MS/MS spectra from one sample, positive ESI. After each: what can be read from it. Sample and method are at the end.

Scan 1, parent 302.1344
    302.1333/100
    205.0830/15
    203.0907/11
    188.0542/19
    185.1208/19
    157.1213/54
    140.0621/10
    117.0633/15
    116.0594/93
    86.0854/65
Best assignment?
No formula scored well. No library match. RT = 1.8 min

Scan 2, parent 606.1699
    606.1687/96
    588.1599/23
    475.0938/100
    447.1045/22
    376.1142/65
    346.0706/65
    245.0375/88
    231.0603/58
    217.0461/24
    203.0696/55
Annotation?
Losses from the precursor: H2O to 588.1599. Tentative formulas, best first: C34H28N3O6S+ (97% of fragment height). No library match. RT = 1.8 min

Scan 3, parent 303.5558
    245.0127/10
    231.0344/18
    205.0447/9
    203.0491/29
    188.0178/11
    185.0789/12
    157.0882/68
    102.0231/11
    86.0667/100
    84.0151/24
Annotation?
No formula scored well. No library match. RT = 1.8 min

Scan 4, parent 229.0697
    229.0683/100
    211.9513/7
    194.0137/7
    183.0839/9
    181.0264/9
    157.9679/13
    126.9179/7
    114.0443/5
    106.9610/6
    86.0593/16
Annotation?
Fragments with one fitting formula: 86.0593 C4H8NO+. No formula scored well. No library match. RT = 1.8 min

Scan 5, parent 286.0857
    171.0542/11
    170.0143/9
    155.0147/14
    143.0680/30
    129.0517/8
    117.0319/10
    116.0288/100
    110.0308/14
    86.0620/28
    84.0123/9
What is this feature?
Tentative formulas, best first: C11H16N3O4S+ (74% of fragment height). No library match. RT = 1.8 min

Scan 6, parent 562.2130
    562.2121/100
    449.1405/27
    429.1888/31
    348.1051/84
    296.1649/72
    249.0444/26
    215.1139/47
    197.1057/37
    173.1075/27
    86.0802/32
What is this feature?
No formula scored well. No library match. RT = 1.8 min

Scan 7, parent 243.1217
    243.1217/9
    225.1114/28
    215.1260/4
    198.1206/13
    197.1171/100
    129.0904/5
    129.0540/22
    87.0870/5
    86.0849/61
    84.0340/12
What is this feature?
Losses from the precursor: H2O to 225.1114, CH2O2 to 197.1171. No formula scored well. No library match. RT = 1.9 min

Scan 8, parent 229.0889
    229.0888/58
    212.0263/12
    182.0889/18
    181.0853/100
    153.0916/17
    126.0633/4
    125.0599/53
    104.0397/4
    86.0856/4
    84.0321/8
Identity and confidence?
Losses from the precursor: CH4S to 181.0853. Fragments with one fitting formula: 153.0916 C9H13O2+. Tentative formulas, best first: C11H17O3S+ (42% of fragment height). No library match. RT = 1.9 min

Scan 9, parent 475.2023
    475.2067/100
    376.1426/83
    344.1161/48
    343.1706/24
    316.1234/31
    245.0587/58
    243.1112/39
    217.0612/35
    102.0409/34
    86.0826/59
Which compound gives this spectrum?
No formula scored well. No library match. RT = 1.9 min

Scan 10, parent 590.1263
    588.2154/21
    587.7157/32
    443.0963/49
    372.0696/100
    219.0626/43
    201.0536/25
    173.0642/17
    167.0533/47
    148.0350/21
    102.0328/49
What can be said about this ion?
Tentative formulas, best first: C28H25NNaO12+ (86% of fragment height). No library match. RT = 2.0 min

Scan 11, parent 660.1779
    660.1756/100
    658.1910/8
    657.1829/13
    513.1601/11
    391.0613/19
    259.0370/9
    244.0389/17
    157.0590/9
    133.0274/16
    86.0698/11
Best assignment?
Fragments with one fitting formula: 86.0698 C3H8N3+. No formula scored well. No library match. RT = 2.0 min

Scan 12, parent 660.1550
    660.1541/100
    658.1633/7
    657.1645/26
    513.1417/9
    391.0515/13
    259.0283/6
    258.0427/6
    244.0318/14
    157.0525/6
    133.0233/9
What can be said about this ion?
No formula scored well. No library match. RT = 2.0 min

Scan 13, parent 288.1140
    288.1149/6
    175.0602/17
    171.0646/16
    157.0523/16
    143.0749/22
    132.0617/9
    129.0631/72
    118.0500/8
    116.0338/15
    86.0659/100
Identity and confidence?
Fragments with one fitting formula: 116.0338 C4H6NO3+. No formula scored well. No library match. RT = 2.1 min

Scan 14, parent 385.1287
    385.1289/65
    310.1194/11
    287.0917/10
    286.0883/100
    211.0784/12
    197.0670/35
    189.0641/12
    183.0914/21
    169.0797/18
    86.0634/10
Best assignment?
No formula scored well. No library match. RT = 2.1 min

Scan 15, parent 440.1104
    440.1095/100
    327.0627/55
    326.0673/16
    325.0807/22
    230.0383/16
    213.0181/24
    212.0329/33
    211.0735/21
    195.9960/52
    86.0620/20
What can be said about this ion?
Tentative formulas, best first: C22H22N3O3S2+ (91% of fragment height). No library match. RT = 2.1 min

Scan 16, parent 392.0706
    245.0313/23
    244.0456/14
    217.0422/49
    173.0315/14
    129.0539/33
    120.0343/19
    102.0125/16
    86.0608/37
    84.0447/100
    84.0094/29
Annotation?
Fragments with one fitting formula: 86.0608 C4H8NO+, 84.0447 C4H6NO+. No formula scored well. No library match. RT = 2.1 min

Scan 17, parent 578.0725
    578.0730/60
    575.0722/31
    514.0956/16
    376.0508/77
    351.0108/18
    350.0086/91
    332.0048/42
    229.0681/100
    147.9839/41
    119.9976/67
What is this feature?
Tentative formulas, best first: C15H26NNaO19P+ (91% of fragment height). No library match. RT = 2.1 min

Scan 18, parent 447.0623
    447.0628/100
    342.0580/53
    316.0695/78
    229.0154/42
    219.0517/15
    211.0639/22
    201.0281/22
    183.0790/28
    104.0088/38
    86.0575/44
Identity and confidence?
Tentative formulas, best first: C18H15N4O8S+ (97% of fragment height). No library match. RT = 2.2 min

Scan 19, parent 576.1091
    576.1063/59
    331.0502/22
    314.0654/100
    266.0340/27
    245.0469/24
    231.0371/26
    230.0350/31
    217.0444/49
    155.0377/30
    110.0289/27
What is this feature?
No formula scored well. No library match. RT = 2.2 min

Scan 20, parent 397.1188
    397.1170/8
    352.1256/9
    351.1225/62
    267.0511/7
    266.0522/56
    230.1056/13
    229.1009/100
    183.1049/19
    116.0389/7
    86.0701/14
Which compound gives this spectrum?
Fragments with one fitting formula: 86.0701 C3H8N3+. No formula scored well. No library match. RT = 2.4 min

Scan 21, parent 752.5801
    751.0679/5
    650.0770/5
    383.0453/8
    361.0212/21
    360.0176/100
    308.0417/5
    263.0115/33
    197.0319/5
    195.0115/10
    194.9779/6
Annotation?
Tentative formulas, best first: C40H83NO9P+ (81% of fragment height). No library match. RT = 2.9 min

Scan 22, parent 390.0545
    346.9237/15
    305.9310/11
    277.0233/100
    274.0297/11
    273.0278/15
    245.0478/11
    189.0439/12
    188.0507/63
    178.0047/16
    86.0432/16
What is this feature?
Tentative formulas, best first: C20H12N3O4S+ (70% of fragment height). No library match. RT = 3.1 min

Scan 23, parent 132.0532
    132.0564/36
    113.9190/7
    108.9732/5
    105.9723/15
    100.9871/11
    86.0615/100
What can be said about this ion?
Best ion formula, uncertain: C5H7N3Na+. Some main peaks are unassigned, so the spectrum may be mixed. RT = 5.2 min

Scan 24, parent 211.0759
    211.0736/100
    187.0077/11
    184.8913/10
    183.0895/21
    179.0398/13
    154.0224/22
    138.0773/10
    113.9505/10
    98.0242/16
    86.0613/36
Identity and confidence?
No formula scored well. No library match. RT = 5.4 min

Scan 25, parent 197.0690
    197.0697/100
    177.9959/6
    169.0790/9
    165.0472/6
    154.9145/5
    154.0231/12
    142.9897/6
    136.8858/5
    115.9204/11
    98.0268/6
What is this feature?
Best ion formula, uncertain: C5H14N2O4P+. RT = 5.6 min

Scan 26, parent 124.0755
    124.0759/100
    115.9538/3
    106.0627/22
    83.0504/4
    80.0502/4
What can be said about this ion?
Likely 2-(Pyridin-2-yl)ethanol, OCCc1ccccn1 (C7H9NO, [M+H]+). RT = 9.2 min

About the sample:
Source given for the study: Homo sapiens
Mass spectrometer: maXis
Setting: aerobic
Extract: SPE, 100% methanol elution
Material: culture supernatant
Medium: tryptic soy broth
Method: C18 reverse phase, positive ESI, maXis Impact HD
Strain: Campylobacter coli JV20
Project: HMP cultures full set
Keywords: bacteria, cultures, gut
MassIVE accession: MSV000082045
